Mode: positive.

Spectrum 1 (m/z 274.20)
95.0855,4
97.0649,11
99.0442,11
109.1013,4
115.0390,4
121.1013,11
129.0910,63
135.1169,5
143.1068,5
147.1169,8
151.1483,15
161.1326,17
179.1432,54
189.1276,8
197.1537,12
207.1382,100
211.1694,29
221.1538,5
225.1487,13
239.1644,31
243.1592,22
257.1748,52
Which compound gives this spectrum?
Small ions: 151.1483 C11H19+, 129.0910 C7H13O2+, 99.0442 C5H7O2+, 97.0649 C6H9O+. No formula scored well. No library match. tR 537 s.

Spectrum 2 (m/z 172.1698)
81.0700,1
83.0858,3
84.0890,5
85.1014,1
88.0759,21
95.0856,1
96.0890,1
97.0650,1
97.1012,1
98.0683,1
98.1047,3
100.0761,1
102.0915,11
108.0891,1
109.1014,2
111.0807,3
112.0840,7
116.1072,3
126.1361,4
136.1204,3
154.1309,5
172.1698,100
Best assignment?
Small ions: 116.1072 C6H14NO+, 102.0915 C5H12NO+, 97.1012 C7H13+, 88.0759 C4H10NO+, 83.0858 C6H11+. No formula scored well. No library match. tR 542 s.

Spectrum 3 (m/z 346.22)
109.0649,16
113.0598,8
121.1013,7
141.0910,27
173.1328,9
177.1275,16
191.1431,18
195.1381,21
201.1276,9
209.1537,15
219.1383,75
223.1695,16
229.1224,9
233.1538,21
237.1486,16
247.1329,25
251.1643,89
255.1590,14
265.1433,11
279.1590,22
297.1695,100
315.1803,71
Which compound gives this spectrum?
Small ions: 173.1328 C13H17+, 141.0910 C8H13O2+, 121.1013 C9H13+, 113.0598 C6H9O2+, 109.0649 C7H9O+. No formula scored well. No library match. tR 544 s.

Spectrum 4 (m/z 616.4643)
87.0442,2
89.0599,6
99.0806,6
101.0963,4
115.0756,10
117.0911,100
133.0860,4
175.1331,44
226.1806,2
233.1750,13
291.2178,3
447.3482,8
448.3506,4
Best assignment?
Small ions: 117.0911 C6H13O2+, 115.0756 C6H11O2+, 99.0806 C6H11O+, 89.0599 C4H9O2+. No formula scored well. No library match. tR 545 s.

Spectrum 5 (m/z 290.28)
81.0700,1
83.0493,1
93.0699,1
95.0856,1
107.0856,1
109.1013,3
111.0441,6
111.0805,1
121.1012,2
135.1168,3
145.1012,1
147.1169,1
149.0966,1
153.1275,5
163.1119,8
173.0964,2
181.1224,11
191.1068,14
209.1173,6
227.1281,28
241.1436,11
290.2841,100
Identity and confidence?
No formula scored well. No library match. tR 548 s.

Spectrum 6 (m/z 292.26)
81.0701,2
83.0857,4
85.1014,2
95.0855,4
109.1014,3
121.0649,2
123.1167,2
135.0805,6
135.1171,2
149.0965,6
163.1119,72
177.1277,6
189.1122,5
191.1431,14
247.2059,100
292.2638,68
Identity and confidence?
No formula scored well. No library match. tR 549 s.

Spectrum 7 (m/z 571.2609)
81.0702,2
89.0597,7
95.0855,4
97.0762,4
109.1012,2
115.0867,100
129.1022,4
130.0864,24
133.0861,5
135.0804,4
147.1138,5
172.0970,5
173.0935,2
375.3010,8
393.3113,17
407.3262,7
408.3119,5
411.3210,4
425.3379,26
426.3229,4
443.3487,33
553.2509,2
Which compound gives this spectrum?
Small ions: 172.0970 C8H14NO3+, 130.0864 C6H12NO2+, 115.0867 C5H11N2O+, 89.0597 C4H9O2+. No formula scored well. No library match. tR 553 s.

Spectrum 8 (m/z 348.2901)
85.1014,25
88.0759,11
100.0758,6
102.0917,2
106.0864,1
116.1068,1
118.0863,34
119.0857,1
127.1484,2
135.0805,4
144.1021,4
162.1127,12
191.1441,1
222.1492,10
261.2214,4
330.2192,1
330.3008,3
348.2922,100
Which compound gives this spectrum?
Small ions: 144.1021 C7H14NO2+, 135.0805 C9H11O+, 127.1484 C9H19+, 118.0863 C5H12NO2+, 102.0917 C5H12NO+, 100.0758 C5H10NO+, 88.0759 C4H10NO+, 85.1014 C6H13+. No formula scored well. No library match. tR 560 s.

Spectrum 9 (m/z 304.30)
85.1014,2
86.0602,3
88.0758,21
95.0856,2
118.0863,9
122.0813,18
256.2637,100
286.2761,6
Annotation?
Small ions: 88.0758 C4H10NO+. No formula scored well. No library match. tR 560 s.

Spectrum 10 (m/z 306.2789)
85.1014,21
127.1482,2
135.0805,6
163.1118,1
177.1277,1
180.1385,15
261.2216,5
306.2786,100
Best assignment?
Small ions: 135.0805 C9H11O+, 127.1482 C9H19+, 85.1014 C6H13+. No formula scored well. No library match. tR 562 s.

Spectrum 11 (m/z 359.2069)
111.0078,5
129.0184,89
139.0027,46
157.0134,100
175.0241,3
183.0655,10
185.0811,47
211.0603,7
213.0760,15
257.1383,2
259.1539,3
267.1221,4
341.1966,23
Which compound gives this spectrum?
Small ions: 157.0134 C6H5O5+, 129.0184 C5H5O4+, 111.0078 C5H3O3+. No formula scored well. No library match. tR 562 s.

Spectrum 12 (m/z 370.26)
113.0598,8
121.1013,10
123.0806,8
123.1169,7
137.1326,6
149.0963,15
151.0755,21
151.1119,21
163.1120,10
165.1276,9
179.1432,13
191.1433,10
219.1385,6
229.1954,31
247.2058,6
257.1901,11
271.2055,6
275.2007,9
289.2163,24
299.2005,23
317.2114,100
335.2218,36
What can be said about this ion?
Small ions: 165.1276 C11H17O+, 163.1120 C11H15O+, 151.1119 C10H15O+, 151.0755 C9H11O2+, 149.0963 C10H13O+, 137.1326 C10H17+, 123.1169 C9H15+, 123.0806 C8H11O+, 121.1013 C9H13+, 113.0598 C6H9O2+. No formula scored well. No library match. tR 563 s.

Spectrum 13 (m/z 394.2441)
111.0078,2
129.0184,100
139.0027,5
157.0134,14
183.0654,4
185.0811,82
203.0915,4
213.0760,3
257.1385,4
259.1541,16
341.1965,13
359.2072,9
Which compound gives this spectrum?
Small ions: 157.0134 C6H5O5+, 129.0184 C5H5O4+. No formula scored well. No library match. tR 563 s.

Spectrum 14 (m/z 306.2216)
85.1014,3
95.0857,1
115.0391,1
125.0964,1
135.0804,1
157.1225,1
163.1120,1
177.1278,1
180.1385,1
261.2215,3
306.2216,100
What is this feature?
Small ions: 157.1225 C9H17O2+, 95.0857 C7H11+, 85.1014 C6H13+. No formula scored well. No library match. tR 564 s.

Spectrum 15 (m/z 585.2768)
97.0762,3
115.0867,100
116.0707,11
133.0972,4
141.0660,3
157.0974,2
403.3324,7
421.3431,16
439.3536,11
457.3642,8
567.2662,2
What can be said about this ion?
Small ions: 116.0707 C5H10NO2+, 115.0867 C5H11N2O+. No formula scored well. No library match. tR 568 s.

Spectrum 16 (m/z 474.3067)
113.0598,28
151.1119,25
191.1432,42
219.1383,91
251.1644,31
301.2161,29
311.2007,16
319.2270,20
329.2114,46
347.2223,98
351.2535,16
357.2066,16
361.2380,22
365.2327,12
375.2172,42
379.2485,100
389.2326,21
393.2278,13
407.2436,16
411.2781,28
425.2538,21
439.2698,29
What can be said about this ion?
Small ions: 151.1119 C10H15O+, 113.0598 C6H9O2+. No formula scored well. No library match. tR 570 s.

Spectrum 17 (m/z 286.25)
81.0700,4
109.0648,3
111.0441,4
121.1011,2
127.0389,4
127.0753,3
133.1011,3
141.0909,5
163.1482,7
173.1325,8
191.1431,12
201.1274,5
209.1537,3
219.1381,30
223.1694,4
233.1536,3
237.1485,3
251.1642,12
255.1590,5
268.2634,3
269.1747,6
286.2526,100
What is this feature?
Small ions: 163.1482 C12H19+, 141.0909 C8H13O2+, 127.0753 C7H11O2+, 121.1011 C9H13+, 81.0700 C6H9+. No formula scored well. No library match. tR 570 s.

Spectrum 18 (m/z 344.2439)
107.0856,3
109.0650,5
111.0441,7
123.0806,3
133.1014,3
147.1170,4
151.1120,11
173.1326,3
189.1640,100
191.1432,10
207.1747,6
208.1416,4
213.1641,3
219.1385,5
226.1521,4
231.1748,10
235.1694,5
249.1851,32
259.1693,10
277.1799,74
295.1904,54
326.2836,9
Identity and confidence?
Small ions: 151.1120 C10H15O+, 111.0441 C6H7O2+, 109.0650 C7H9O+. No formula scored well. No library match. tR 576 s.

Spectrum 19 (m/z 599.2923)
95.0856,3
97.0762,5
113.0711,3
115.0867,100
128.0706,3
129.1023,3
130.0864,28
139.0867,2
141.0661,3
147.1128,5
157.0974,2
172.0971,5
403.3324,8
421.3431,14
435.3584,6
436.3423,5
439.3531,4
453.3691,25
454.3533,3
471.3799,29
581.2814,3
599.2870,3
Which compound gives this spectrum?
Small ions: 172.0971 C8H14NO3+, 130.0864 C6H12NO2+, 115.0867 C5H11N2O+. No formula scored well. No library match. tR 579 s.

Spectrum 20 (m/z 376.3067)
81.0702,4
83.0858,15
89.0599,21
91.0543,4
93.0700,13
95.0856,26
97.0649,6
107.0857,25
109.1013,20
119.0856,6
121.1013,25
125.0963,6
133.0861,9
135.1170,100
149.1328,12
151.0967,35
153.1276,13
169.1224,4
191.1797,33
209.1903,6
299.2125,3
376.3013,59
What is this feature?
Small ions: 153.1276 C10H17O+, 151.0967 C6H15O4+, 149.1328 C11H17+, 135.1170 C10H15+, 133.0861 C6H13O3+, 125.0963 C8H13O+, 121.1013 C9H13+, 119.0856 C9H11+, 109.1013 C8H13+, 107.0857 C8H11+, 97.0649 C6H9O+, 95.0856 C7H11+, 93.0700 C7H9+, 89.0599 C4H9O2+, 83.0858 C6H11+. Commonly read as 89.0599 (polyethylene glycol unit), though other structures fit. No formula scored well. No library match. tR 581 s.

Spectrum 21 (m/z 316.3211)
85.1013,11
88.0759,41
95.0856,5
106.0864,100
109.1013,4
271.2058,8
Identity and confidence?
Small ions: 106.0864 C4H12NO2+, 88.0759 C4H10NO+, 85.1013 C6H13+. No formula scored well. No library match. tR 583 s.

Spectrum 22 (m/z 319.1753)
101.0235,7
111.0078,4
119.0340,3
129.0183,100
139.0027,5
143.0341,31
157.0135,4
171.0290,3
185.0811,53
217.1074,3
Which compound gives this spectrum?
Small ions: 143.0341 C6H7O4+, 129.0183 C5H5O4+, 101.0235 C4H5O3+. No formula scored well. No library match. tR 585 s.

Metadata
Source given for the study: environmental samples
Instrument: Q Exactive
Preparation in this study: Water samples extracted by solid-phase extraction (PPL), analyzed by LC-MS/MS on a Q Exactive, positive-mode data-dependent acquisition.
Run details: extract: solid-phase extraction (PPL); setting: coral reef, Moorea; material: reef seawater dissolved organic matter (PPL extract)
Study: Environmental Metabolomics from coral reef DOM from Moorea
